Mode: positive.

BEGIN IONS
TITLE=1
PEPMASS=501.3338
104.109 36
224.991 5
242.992 4
294.955 4
309.293 4
352.180 4
393.242 4
437.306 5 C22H46O6P+ loss of C3H5Na
442.511 4
445.268 100 C21H43NaO6P+ loss of C4H8
446.273 7
459.083 4
464.219 4
471.794 4
END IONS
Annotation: Best ion formula, uncertain: C25H51NaO6P+. This ion alone may not settle the call. Confidence 0.54. It comes off at 384 s.

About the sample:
Study organism: Scleractinia
MS platform: maXis
Preparation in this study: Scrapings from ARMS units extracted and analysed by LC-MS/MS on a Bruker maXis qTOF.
Sample: method: maXis qTOF LC-MS; material: ARMS unit scrapings; setting: coral reef with pH gradient, Papua New Guinea
Project: Papua New Guinea pH gradient ARMS
